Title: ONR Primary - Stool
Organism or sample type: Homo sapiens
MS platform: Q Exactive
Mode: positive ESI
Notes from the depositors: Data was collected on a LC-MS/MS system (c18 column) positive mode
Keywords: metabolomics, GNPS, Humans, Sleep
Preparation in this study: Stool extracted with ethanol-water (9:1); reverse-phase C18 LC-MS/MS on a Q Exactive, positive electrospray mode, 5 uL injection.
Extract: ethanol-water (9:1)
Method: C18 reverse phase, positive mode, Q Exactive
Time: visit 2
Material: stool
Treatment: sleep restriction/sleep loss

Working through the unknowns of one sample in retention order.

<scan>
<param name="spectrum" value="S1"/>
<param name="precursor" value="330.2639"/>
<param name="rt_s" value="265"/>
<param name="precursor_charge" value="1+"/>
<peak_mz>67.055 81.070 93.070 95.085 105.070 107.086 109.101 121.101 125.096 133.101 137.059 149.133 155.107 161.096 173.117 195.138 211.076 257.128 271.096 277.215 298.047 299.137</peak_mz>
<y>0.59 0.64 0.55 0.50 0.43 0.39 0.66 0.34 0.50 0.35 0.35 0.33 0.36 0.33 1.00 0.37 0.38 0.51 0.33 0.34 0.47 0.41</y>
<ion>"C5H7+" "C6H9+" "C7H9+" "C7H11+" "C8H9+" "C8H11+" "C8H13+" "" "C8H13O+" "C10H13+" "C8H9O2+" "C11H17+" "C9H15O2+" "C11H13O+" "C9H17O3+" "" "" "" "" "C18H29O2+ (loss of 2 H2O + NH3)" "" ""</ion>
</scan>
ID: Best ion formula, uncertain: C18H36NO4+. Confidence 0.86.

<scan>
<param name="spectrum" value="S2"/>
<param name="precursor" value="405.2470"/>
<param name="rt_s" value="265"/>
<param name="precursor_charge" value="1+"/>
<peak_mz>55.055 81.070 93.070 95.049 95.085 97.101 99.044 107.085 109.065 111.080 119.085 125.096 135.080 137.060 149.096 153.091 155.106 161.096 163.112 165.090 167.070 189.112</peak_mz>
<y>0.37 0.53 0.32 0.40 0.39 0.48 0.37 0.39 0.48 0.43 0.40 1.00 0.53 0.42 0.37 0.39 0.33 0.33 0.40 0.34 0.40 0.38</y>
<ion>"C4H7+" "C6H9+" "C7H9+" "C6H7O+" "C7H11+" "C7H13+" "C5H7O2+" "C8H11+" "C7H9O+" "C7H11O+" "C9H11+" "C8H13O+" "C9H11O+" "C8H9O2+" "C10H13O+" "C9H13O2+" "C9H15O2+" "C11H13O+" "C11H15O+" "C10H13O2+" "C9H11O3+" "C9H17O4+"</ion>
</scan>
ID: Ion C20H37O8+, likely [M+H]+ of C20H36O8; structure open. Confidence 0.77.

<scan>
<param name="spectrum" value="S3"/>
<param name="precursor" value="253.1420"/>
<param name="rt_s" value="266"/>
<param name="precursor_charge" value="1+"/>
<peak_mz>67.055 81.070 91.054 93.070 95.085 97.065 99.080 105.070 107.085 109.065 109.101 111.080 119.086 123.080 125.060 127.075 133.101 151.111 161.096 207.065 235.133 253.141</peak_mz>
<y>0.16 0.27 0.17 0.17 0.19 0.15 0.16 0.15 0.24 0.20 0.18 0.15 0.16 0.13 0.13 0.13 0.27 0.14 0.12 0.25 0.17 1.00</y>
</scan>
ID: Losses from the precursor: H2O to 235.133, C6H10O4 to 107.085. By mass alone: 151.111 C10H15O+, 133.101 C10H13+, 127.075 C7H11O2+, 125.060 C7H9O2+, 123.080 C8H11O+, 119.086 C9H11+, 111.080 C7H11O+, 109.101 C8H13+, 109.065 C7H9O+, 107.085 C8H11+, 105.070 C8H9+, 99.080 C6H11O+, 97.065 C6H9O+, 95.085 C7H11+, 93.070 C7H9+, 91.054 C7H7+, 81.070 C6H9+, 67.055 C5H7+.

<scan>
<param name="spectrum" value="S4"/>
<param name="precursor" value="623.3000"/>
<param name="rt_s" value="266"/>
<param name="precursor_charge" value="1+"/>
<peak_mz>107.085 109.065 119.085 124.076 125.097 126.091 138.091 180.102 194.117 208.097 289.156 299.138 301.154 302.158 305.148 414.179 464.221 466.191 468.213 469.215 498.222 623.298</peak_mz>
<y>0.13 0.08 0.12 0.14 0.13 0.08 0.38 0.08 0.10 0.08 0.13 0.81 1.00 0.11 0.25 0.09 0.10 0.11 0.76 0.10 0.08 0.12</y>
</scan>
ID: By mass alone: 138.091 C8H12NO+, 126.091 C7H12NO+, 125.097 C8H13O+, 124.076 C7H10NO+, 109.065 C7H9O+, 107.085 C8H11+.

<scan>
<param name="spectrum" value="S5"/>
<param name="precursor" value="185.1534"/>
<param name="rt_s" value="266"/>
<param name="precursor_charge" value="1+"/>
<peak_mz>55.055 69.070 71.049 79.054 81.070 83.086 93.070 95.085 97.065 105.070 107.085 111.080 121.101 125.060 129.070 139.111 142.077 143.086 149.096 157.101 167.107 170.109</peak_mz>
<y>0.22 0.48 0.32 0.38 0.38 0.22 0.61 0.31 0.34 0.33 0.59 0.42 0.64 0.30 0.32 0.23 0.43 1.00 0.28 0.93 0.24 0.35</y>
<ion>"C4H7+" "C5H9+" "C4H7O+" "C6H7+" "C6H9+" "C6H11+" "C7H9+ (loss of C4H12O2)" "C7H11+ (loss of C4H10O2)" "C6H9O+ (loss of C5H12O)" "C8H9+ (loss of C3H12O2)" "C8H11+ (loss of C3H10O2)" "C7H11O+ (loss of C4H10O)" "" "" "" "C9H15O+ (loss of C2H6O)" "" "" "" "" "" ""</ion>
</scan>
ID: Ion C11H21O2+, likely [M+H]+ of C11H20O2; structure open. Confidence 0.73.

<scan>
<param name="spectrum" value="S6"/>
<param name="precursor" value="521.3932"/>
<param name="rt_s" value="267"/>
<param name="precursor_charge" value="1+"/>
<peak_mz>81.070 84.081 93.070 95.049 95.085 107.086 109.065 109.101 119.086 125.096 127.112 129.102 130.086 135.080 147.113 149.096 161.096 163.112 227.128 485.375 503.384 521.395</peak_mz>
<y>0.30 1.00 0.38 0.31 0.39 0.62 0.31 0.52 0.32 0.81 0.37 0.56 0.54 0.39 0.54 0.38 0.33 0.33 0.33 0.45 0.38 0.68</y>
<ion>"C6H9+" "C5H10N+" "C7H9+" "C6H7O+" "C7H11+" "C8H11+" "C7H9O+" "C8H13+" "C9H11+" "C8H13O+" "C8H15O+" "C6H13N2O+" "C6H12NO2+" "C9H11O+" "C6H15N2O2+" "C10H13O+" "C11H13O+" "C11H15O+" "C12H19O4+" "C30H49N2O3+ (loss of 2 H2O)" "C30H51N2O4+ (loss of H2O)" "C30H53N2O5+ precursor"</ion>
</scan>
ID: Likely Lys-CDCA, CC(CCC(=O)NC(CCCCN)C(=O)O)C1CCC2C3C(O)CC4CC(O)CCC4(C)C3CCC12C or a close isomer (C30H52N2O5, [M+H]+). Class: Steroids and steroid derivatives. Confidence 0.82.

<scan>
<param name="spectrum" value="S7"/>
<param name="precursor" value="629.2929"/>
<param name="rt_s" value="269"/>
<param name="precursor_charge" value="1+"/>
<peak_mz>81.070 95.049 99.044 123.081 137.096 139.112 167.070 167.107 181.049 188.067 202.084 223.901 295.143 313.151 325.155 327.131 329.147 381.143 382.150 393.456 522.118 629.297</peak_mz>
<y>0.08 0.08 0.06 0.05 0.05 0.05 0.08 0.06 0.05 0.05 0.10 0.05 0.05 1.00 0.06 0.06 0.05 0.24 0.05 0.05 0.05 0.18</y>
<ion>"C6H9+" "C6H7O+" "C5H7O2+" "C8H11O+" "C9H13O+" "C9H15O+" "C9H11O3+" "C10H15O2+" "" "C6H10N3O4+" "C10H13NNaO2+" "" "C18H19N2O2+" "" "" "C16H20N2NaO4+" "C16H22N2NaO4+" "C19H22N2NaO5+" "" "" "" "C33H42N4NaO7+ precursor"</ion>
</scan>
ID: Ion C33H42N4NaO7+, likely [M+Na]+ of C33H42N4O7; structure open. This scan alone may not settle the call. Confidence 0.81.

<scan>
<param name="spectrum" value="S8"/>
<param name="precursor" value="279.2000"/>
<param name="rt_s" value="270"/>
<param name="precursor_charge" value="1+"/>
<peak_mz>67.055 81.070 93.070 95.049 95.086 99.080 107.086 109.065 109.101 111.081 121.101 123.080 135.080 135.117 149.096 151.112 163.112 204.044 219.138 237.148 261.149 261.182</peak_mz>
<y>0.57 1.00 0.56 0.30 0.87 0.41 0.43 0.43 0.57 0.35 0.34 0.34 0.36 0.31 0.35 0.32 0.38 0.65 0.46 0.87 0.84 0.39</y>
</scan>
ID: By mass alone: 67.055 C5H7+.

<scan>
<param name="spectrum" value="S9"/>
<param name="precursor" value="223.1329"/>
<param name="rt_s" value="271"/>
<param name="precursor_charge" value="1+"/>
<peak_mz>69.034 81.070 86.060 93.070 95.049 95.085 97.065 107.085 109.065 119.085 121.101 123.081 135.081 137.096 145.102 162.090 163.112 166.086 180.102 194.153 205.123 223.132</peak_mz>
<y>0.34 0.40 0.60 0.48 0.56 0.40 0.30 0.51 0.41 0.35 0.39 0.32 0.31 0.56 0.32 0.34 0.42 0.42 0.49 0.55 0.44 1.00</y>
<ion>"C4H5O+" "C6H9+" "" "C7H9+" "C6H7O+" "C7H11+" "C6H9O+" "C8H11+" "C7H9O+" "C9H11+" "" "C8H11O+" "C9H11O+ (loss of C4H8O2)" "C9H13O+ (loss of C4H6O2)" "C11H13+ (loss of C2H6O3)" "" "C11H15O+ (loss of C2H4O2)" "" "" "" "C13H17O2+ (loss of H2O)" "C13H19O3+ precursor"</ion>
</scan>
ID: Ion C13H19O3+, likely [M+H]+ of C13H18O3; structure open. Confidence 0.84.

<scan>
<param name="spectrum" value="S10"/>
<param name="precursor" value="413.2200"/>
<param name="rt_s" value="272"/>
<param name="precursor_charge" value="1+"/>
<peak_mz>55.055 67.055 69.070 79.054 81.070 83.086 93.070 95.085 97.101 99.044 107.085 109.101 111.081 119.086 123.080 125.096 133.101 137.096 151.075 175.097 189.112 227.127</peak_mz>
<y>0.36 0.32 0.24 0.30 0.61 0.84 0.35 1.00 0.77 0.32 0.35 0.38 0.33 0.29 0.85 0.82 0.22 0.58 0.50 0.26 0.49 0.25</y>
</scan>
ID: Ranked ion formulas (unconfirmed): C18H37O8S+ (score 0.12, explains 100%). By mass alone: 137.096 C9H13O+, 133.101 C10H13+, 125.096 C8H13O+, 123.080 C8H11O+, 119.086 C9H11+, 111.081 C7H11O+, 109.101 C8H13+, 107.085 C8H11+, 99.044 C5H7O2+, 97.101 C7H13+, 95.085 C7H11+, 93.070 C7H9+, 83.086 C6H11+, 81.070 C6H9+, 79.054 C6H7+, 69.070 C5H9+, 67.055 C5H7+, 55.055 C4H7+.

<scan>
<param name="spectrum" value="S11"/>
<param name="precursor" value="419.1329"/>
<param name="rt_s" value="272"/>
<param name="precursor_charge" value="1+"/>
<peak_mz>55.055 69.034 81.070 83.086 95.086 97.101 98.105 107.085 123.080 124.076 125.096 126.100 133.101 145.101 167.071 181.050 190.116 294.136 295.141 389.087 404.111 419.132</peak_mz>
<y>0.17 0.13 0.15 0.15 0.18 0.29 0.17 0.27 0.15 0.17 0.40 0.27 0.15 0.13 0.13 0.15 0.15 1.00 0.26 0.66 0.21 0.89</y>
<ion>"C4H7+" "C4H5O+" "C6H9+" "C6H11+" "C7H11+" "C7H13+" "" "C8H11+" "C8H11O+" "" "C8H13O+" "" "C10H13+" "C11H13+" "C9H11O3+" "C9H9O4+" "" "" "" "C19H17O9+ (loss of C2H6)" "C20H20O9+•" "C21H23O9+ precursor"</ion>
</scan>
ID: Best ion formula, uncertain: C21H23O9+. Confidence 0.68.
Chance of each structure for C21H22O9 [M+H]+: Natsudaidain, COc1ccc(-c2oc3c(OC)c(OC)c(OC)c(OC)c3c(=O)c2O)cc1OC, p=0.20; Gardenin A, COc1cc(-c2cc(=O)c3c(O)c(OC)c(OC)c(OC)c3o2)cc(OC)c1OC, p=0.04; not listed, p=0.76

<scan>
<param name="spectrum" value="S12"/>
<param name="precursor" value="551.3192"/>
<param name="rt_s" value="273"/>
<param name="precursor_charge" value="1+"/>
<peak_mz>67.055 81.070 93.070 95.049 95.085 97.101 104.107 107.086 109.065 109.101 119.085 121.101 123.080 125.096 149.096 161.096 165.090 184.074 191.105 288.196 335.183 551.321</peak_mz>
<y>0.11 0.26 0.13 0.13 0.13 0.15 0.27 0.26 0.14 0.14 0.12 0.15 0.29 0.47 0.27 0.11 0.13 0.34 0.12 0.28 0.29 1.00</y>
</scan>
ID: By mass alone: 149.096 C10H13O+, 125.096 C8H13O+, 123.080 C8H11O+, 119.085 C9H11+, 109.101 C8H13+, 109.065 C7H9O+, 107.086 C8H11+, 104.107 C5H14NO+, 97.101 C7H13+, 95.085 C7H11+, 95.049 C6H7O+, 93.070 C7H9+, 81.070 C6H9+, 67.055 C5H7+.

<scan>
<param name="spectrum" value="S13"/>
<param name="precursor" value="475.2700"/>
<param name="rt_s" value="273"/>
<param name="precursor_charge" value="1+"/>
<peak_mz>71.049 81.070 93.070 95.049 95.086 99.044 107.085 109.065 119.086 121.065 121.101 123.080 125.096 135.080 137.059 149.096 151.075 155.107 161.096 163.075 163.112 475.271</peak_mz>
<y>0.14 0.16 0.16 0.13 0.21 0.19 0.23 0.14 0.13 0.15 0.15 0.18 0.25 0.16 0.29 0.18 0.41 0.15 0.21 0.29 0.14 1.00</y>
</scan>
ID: Ranked ion formulas (unconfirmed): C27H39O7+ (score 0.24, explains 100%); C28H35N4O3+ (score 0.14, explains 100%). By mass alone: 163.112 C11H15O+, 155.107 C9H15O2+, 149.096 C10H13O+, 135.080 C9H11O+, 125.096 C8H13O+, 123.080 C8H11O+, 121.065 C8H9O+, 119.086 C9H11+, 109.065 C7H9O+, 107.085 C8H11+, 99.044 C5H7O2+, 95.086 C7H11+, 95.049 C6H7O+, 93.070 C7H9+, 81.070 C6H9+, 71.049 C4H7O+.

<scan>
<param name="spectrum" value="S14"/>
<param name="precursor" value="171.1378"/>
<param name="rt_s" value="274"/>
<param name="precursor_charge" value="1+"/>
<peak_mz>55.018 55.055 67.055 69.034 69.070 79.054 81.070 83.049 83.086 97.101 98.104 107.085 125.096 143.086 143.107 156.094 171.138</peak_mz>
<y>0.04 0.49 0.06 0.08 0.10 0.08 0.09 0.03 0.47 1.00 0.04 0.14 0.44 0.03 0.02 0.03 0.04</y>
<ion>"" "C4H7+" "C5H7+" "C4H5O+" "C5H9+" "C6H7+ (loss of C4H12O2)" "C6H9+ (loss of C4H10O2)" "" "C6H11+ (loss of C4H8O2)" "C7H13+ (loss of C3H6O2)" "" "C8H11+ (loss of C2H8O2)" "C8H13O+ (loss of C2H6O)" "" "" "" "C10H19O2+ precursor"</ion>
</scan>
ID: Tentatively the lipid FA 8:1 ethyl ester (C10H18O2, [M+H]+). Confidence 0.68.

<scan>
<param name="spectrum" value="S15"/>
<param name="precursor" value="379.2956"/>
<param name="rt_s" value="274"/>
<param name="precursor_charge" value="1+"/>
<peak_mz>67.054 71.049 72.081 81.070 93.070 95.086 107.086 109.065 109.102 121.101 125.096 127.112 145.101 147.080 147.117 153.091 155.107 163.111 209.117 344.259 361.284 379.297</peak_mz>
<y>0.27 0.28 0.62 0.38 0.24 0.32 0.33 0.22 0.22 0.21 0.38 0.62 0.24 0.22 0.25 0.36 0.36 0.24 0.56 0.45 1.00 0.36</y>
<ion>"C5H7+" "C4H7O+" "C4H10N+" "C6H9+" "C7H9+" "C7H11+" "C8H11+" "C7H9O+" "C8H13+" "" "C8H13O+" "C8H15O+" "C11H13+" "C10H11O+" "C11H15+" "C9H13O2+" "C9H15O2+" "C11H15O+" "C12H17O3+" "C22H34NO2+ (loss of H2O + NH3)" "C22H37N2O2+ (loss of H2O)" "C22H39N2O3+ precursor"</ion>
</scan>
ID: Best ion formula, uncertain: C22H39N2O3+. This scan alone may not settle the call. Confidence 0.79.
